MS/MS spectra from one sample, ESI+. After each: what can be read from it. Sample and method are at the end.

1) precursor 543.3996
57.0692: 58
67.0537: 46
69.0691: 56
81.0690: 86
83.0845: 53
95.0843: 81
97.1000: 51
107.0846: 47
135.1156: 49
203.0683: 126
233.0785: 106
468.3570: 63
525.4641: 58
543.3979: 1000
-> By mass alone: 135.1156 C10H15+, 107.0846 C8H11+, 97.1000 C7H13+, 95.0843 C7H11+, 83.0845 C6H11+, 81.0690 C6H9+, 69.0691 C5H9+, 67.0537 C5H7+, 57.0692 C4H9+. It comes off at 872 s.

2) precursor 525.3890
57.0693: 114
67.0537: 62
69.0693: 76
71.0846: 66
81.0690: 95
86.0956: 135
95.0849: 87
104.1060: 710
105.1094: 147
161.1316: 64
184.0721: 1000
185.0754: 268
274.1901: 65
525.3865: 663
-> By mass alone: 161.1316 C12H17+, 104.1060 C5H14NO+, 95.0849 C7H11+, 86.0956 C5H12N+, 81.0690 C6H9+, 71.0846 C5H11+, 69.0693 C5H9+, 67.0537 C5H7+, 57.0693 C4H9+. It comes off at 874 s.

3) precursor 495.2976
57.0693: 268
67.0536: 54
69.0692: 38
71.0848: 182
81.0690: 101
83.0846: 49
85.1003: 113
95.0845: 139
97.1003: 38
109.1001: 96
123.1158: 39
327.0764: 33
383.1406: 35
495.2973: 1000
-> Likely formula C29H45O3P ([M+Na]+, ion C29H45NaO3P+). Likely class: Benzene and substituted derivatives. This ion alone may not settle the call. Confidence 0.88. It comes off at 873 s.
Peaks: 495.2973 C29H45NaO3P+ (precursor); 123.1158 C9H15+; 109.1001 C8H13+; 97.1003 C7H13+; 95.0845 C7H11+; 85.1003 C6H13+; 83.0846 C6H11+; 81.0690 C6H9+; 71.0848 C5H11+; 69.0692 C5H9+; 67.0536 C5H7+; 57.0693 C4H9+

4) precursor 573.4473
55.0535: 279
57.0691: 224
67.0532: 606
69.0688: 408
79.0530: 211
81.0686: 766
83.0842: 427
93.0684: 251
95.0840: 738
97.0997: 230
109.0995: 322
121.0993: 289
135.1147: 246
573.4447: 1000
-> By mass alone: 69.0688 C5H9+, 67.0532 C5H7+, 57.0691 C4H9+, 55.0535 C4H7+. It comes off at 877 s.

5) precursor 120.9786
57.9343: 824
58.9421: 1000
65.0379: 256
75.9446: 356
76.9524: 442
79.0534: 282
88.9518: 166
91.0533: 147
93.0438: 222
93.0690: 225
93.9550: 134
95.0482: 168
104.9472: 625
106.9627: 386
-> Reads as inorganic or metal-containing ion. Confidence 0.80. It comes off at 870 s.

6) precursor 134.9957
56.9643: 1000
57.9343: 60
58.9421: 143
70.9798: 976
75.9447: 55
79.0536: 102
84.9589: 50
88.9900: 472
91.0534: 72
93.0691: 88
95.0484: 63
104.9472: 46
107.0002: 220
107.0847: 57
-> Probably not a sample metabolite as such: calcium adduct ion, CaC2H7O4+. Confidence 0.93. It comes off at 873 s.

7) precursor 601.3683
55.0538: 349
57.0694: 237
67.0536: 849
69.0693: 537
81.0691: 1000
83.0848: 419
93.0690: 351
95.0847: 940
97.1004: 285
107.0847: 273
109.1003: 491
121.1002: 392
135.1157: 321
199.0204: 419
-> By mass alone: 135.1157 C10H15+, 121.1002 C9H13+, 109.1003 C8H13+, 107.0847 C8H11+, 97.1004 C7H13+, 95.0847 C7H11+, 93.0690 C7H9+, 83.0848 C6H11+, 81.0691 C6H9+, 69.0693 C5H9+, 67.0536 C5H7+, 57.0694 C4H9+, 55.0538 C4H7+. Formula candidates: C33H54NaO8+ (96% of fragment height). It comes off at 872 s.

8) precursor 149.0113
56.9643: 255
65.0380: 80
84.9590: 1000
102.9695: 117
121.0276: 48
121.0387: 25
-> Probably not a sample metabolite as such: calcium adduct ion, CaC3H9O4+. This scan alone may not settle the call. Confidence 0.94. It comes off at 873 s.

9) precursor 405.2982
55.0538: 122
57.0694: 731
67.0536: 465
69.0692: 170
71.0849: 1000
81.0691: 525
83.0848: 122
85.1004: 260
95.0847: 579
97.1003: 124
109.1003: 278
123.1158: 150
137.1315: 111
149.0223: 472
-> Likely formula C25H40O4 ([M+H]+, ion C25H41O4+). Likely class: Benzene and substituted derivatives. This scan alone may not settle the call. Confidence 0.75. It comes off at 876 s.
Peaks: 149.0223 C8H5O3+; 137.1315 C10H17+; 123.1158 C9H15+; 109.1003 C8H13+; 97.1003 C7H13+; 95.0847 C7H11+; 85.1004 C6H13+; 83.0848 C6H11+; 81.0691 C6H9+; 71.0849 C5H11+; 69.0692 C5H9+; 67.0536 C5H7+; 57.0694 C4H9+; 55.0538 C4H7+

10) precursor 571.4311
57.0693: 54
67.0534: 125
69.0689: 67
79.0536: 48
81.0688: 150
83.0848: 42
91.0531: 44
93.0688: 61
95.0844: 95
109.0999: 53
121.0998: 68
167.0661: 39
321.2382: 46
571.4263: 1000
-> By mass alone: 121.0998 C9H13+, 109.0999 C8H13+, 95.0844 C7H11+, 93.0688 C7H9+, 91.0531 C7H7+, 83.0848 C6H11+, 81.0688 C6H9+, 79.0536 C6H7+, 69.0689 C5H9+, 67.0534 C5H7+, 57.0693 C4H9+. Formula candidates: C34H60NaO5+ (92% of fragment height). It comes off at 877 s.

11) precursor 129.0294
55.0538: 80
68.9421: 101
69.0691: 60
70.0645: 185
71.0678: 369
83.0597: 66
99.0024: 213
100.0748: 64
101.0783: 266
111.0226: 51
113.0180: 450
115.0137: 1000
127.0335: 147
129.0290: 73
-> Probably not a sample metabolite as such: magnesium adduct ion, MgC6H5N2+. Confidence 0.91. It comes off at 877 s.

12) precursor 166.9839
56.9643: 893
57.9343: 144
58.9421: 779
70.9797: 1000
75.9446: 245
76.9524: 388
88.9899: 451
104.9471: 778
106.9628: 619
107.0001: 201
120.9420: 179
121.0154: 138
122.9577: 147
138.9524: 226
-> Reads as inorganic or metal-containing ion. Confidence 0.80. It comes off at 875 s.

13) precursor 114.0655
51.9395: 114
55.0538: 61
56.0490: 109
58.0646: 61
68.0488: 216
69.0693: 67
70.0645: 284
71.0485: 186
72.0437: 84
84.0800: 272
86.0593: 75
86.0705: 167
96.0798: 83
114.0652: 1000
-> Likely formula C4H7N3O ([M+H]+, ion C4H8N3O+). It comes off at 873 s.

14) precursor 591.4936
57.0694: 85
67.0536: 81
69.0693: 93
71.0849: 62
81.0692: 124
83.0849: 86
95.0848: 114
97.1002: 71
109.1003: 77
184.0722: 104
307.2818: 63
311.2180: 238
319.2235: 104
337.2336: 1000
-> Ion formula probably C35H68NaO5+. This scan alone may not settle the call. It comes off at 875 s.

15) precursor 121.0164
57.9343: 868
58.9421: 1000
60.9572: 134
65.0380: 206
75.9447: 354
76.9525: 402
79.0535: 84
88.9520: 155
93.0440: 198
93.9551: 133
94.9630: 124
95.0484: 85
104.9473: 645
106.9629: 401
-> Reads as inorganic or metal-containing ion. Confidence 0.80. It comes off at 875 s.

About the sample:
Source: Homo sapiens
Instrument: Orbitrap Fusion Lumos
Material: plasma (NIST RM 8231 suite)
Method: C18 HSS T3, positive mode
Group: suite 1 material B
Extract: cold ethanol protein precipitation
Dataset: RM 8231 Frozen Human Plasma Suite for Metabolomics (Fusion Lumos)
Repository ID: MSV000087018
